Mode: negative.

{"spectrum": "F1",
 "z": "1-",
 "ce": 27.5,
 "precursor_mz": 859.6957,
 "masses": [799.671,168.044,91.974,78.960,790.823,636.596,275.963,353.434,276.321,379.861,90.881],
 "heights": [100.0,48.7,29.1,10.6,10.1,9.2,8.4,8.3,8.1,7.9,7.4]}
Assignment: Likely the lipid SM 42:1;O2 (C47H95N2O6P, [M+HCOO]-). RT 17.3 min.
Assigned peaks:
- 78.960 O3P-
- 168.044 C4H11NO4P-
- 636.596 C40H78NO4-
- 799.671 C46H92N2O6P- loss of C2H4O2

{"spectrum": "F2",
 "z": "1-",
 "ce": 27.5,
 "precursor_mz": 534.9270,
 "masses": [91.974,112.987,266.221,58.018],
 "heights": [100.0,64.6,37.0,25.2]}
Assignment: Likely inorganic or metal-containing ion. RT 20.3 min.

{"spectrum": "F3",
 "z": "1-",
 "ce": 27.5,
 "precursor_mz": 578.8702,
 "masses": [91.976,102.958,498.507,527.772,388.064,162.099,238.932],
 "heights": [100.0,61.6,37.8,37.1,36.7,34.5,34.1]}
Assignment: Likely inorganic or metal-containing ion. RT 20.6 min.

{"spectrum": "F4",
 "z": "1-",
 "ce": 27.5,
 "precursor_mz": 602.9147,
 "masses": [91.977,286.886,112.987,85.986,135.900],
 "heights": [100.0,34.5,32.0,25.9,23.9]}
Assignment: Likely inorganic or metal-containing ion. RT 21.7 min.

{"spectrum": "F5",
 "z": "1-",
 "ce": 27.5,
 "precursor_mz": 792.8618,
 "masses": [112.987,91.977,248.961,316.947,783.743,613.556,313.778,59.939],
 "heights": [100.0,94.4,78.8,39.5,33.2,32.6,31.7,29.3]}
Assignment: Likely salt cluster ion: C12H12O24Na11-. RT 28.6 min.

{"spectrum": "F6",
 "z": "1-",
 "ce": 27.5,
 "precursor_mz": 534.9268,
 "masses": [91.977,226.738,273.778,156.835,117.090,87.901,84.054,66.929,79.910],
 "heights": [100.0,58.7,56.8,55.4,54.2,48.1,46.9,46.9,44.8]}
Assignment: Likely inorganic or metal-containing ion. RT 29.6 min.

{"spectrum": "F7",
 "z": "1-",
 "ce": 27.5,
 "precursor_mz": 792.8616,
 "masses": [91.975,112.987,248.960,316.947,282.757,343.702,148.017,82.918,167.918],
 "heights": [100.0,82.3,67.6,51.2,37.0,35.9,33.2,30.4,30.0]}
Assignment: Likely salt cluster ion: C12H12O24Na11-. RT 30.4 min.

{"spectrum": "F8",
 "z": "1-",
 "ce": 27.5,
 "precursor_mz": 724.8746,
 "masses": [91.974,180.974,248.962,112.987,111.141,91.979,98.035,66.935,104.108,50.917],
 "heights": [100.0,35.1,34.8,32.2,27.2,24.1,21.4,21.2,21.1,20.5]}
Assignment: Small ions: 104.108 C5H14NO-, 98.035 C3H4N3O-. Formula: undetermined. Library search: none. RT 33.5 min.

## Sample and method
MS platform: Thermo Q Exactive Orbitrap
Run type: pooled QC
This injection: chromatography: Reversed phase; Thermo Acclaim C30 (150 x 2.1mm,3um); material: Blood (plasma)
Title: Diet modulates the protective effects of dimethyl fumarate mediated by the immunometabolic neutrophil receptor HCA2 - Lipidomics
